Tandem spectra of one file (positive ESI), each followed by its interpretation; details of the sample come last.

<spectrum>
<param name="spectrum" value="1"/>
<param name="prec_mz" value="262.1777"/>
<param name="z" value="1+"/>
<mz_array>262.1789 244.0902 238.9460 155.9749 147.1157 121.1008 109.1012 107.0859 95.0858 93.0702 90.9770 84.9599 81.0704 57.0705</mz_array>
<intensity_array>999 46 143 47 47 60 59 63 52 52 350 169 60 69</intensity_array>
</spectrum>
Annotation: Small ions: 121.1008 C9H13+, 109.1012 C8H13+, 107.0859 C8H11+, 95.0858 C7H11+, 93.0702 C7H9+, 81.0704 C6H9+, 57.0705 C4H9+. tR 387 s.

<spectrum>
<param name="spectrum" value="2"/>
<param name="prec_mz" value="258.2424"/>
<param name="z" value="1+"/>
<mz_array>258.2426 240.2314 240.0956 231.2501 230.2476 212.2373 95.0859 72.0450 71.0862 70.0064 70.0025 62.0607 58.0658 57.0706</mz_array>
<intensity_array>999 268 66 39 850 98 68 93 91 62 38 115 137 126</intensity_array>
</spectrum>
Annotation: Likely formula C15H31NO2 ([M+H]+, ion C15H32NO2+). Estimated probability 0.90. tR 389 s.
Peak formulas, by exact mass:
  258.2426: precursor
  230.2476: C14H32NO+ loss of CO
  212.2373: C14H30N+ loss of CH2O2
  95.0859: C7H11+ loss of C8H21NO2
  72.0450: C3H6NO+ loss of C12H26O
  71.0862: C5H11+ loss of C10H21NO2
  62.0607: C2H8NO+ loss of C13H24O
  58.0658: C3H8N+
  57.0706: C4H9+
Structure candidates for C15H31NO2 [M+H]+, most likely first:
  CCCCCCCCCCCCN(C=O)CCO (in silico): 0.20
  not listed: 0.80

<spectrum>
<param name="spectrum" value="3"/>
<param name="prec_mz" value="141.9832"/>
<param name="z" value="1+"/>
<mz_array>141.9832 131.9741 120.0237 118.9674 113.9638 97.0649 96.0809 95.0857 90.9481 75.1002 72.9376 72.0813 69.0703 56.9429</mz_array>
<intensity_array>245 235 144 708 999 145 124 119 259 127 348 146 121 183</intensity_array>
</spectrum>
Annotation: Probably not a sample metabolite as such: chromium adduct ion, CrC2H6N2O2+. Estimated probability 0.82. tR 393 s.

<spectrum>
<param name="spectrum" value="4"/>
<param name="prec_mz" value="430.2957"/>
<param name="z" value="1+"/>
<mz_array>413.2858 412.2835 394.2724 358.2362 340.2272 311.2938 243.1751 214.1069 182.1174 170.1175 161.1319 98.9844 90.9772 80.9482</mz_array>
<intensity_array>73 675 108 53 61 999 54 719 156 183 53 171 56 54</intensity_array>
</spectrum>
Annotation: The ion is C26H40NO4+. tR 390 s.

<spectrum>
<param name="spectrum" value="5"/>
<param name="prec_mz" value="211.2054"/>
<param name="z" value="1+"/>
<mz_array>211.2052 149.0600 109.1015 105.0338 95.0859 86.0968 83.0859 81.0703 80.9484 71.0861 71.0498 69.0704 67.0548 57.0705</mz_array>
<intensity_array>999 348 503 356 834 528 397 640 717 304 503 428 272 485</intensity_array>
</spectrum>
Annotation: Small ions: 109.1015 C8H13+, 95.0859 C7H11+, 83.0859 C6H11+, 81.0703 C6H9+, 71.0861 C5H11+, 71.0498 C4H7O+, 69.0704 C5H9+, 67.0548 C5H7+, 57.0705 C4H9+. tR 394 s.

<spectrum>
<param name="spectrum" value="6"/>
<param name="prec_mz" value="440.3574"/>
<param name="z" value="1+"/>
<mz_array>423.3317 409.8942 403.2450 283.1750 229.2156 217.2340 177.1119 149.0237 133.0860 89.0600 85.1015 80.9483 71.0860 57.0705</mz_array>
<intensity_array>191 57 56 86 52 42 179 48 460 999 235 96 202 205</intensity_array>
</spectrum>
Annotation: Tentatively CCCCCCCCCCOCCOCCOCCOCCOCCOCCO or a related isomer (C22H46O7, [M+NH4]+). Estimated probability 0.63. tR 390 s.
Peak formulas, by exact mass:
  423.3317: C22H47O7+ loss of NH3
  283.1750: C12H27O7+ loss of C10H23N
  177.1119: C8H17O4+
  133.0860: C6H13O3+
  89.0600: C4H9O2+
  85.1015: C6H13+
  71.0860: C5H11+
  57.0705: C4H9+
Structure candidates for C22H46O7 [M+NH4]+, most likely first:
  CCCCCCCCCCOCCOCCOCCOCCOCCOCCO: 0.63
  CC(C)CCCCCCCOCCOCCOCCOCCOCCOCCO: 0.06
  not listed: 0.31

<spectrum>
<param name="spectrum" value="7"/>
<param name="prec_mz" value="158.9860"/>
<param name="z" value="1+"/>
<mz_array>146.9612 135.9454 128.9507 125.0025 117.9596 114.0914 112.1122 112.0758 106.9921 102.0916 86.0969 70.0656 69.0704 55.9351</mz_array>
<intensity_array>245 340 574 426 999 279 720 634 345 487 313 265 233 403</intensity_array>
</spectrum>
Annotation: Likely inorganic or metal-containing ion. This scan alone may not settle the call. Estimated probability 0.78. tR 387 s.

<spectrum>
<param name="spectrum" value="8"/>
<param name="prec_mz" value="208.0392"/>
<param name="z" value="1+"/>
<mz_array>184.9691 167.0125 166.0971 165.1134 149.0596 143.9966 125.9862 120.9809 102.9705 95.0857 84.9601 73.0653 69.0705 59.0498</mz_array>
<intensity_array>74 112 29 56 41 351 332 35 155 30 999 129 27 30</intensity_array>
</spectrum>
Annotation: Probably not a sample metabolite as such: calcium adduct ion, CaC7H10N3O2+. Estimated probability 0.80. tR 388 s.

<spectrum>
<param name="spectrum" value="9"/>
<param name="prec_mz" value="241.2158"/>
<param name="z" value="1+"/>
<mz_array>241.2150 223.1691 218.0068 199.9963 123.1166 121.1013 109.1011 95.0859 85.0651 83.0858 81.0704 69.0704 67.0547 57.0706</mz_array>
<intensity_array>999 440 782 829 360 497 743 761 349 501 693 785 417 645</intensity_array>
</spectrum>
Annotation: Likely formula C15H28O2 ([M+H]+, ion C15H29O2+). Estimated probability 0.80. tR 395 s.
Peak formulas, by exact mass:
  241.2150: precursor
  123.1166: C9H15+ loss of C6H14O2
  121.1013: C9H13+ loss of C6H16O2
  109.1011: C8H13+ loss of C7H16O2
  95.0859: C7H11+ loss of C8H18O2
  85.0651: C5H9O+ loss of C10H20O
  83.0858: C6H11+ loss of C9H18O2
  81.0704: C6H9+ loss of C9H20O2
  69.0704: C5H9+ loss of C10H20O2
  67.0547: C5H7+ loss of C10H22O2
  57.0706: C4H9+ loss of C11H20O2

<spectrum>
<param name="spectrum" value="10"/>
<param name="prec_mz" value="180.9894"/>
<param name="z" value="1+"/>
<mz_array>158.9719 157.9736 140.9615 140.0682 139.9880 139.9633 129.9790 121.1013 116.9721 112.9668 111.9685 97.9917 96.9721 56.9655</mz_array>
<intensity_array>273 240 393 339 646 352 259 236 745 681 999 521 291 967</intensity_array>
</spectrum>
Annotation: Probably not a sample metabolite as such: calcium adduct ion, CaC3H6N2O3Na+. Estimated probability 0.51. tR 395 s.

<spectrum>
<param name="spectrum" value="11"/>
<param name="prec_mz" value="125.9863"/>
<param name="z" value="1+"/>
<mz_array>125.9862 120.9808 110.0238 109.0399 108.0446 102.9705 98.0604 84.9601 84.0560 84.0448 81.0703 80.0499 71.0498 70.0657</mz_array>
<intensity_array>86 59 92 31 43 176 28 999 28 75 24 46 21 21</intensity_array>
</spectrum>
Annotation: Probably not a sample metabolite as such: calcium adduct ion, CaC3H4NO2+. Estimated probability 0.65. tR 388 s.

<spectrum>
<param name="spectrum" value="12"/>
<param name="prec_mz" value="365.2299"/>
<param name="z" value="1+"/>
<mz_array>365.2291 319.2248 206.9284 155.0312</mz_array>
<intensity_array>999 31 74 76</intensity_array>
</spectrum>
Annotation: Likely formula C19H34O5 ([M+Na]+, ion C19H34NaO5+). This scan alone may not settle the call. Estimated probability 0.75. tR 388 s.
Peak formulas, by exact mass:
  365.2291: precursor
  319.2248: C18H32NaO3+ loss of CH2O2
  155.0312: C5H8NaO4+

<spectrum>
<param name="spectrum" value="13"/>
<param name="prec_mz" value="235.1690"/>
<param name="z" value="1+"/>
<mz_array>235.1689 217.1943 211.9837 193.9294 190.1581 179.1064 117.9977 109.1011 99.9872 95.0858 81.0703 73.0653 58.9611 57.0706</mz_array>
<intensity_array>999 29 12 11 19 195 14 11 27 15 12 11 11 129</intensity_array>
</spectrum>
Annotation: Tentatively 3,5-Ditert-butyl-4-hydroxybenzaldehyde, CC(C)(C)c1cc(C=O)cc(C(C)(C)C)c1O or a related isomer (C15H22O2, [M+H]+). Estimated probability 0.55. tR 391 s.
Peak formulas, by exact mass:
  235.1689: precursor
  179.1064: C11H15O2+ loss of C4H8
  109.1011: C8H13+ loss of C7H10O2
  95.0858: C7H11+ loss of C8H12O2
  81.0703: C6H9+ loss of C9H14O2
  73.0653: C4H9O+ loss of C11H14O
  57.0706: C4H9+ loss of C11H14O2
Structure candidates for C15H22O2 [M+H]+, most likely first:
  3,5-Ditert-butyl-4-hydroxybenzaldehyde, CC(C)(C)c1cc(C=O)cc(C(C)(C)C)c1O: 0.42
  3,5-Di-tert-butylsalicylaldehyde, CC(C)(C)c1cc(C=O)c(O)c(C(C)(C)C)c1: 0.06
  not listed: 0.52

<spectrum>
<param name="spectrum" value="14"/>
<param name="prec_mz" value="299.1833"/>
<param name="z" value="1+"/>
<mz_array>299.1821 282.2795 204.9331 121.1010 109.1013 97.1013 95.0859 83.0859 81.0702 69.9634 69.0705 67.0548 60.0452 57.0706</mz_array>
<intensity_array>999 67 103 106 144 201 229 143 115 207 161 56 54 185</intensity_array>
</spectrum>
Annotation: Small ions: 121.1010 C9H13+, 109.1013 C8H13+, 97.1013 C7H13+, 95.0859 C7H11+, 83.0859 C6H11+, 81.0702 C6H9+, 69.0705 C5H9+, 67.0548 C5H7+, 57.0706 C4H9+. tR 395 s.

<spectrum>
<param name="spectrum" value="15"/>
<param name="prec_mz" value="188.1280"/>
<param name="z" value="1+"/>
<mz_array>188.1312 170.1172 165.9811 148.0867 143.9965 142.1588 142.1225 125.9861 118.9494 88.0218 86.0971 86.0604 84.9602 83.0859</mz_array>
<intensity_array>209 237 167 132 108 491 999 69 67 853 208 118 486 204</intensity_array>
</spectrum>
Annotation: Likely formula C9H17NO3 ([M+H]+, ion C9H18NO3+). tR 394 s.

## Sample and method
Acquired on: Q Exactive
Study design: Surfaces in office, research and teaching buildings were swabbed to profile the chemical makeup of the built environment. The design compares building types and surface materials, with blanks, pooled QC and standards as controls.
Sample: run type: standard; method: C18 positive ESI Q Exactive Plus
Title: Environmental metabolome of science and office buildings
Tags: built environment
MassIVE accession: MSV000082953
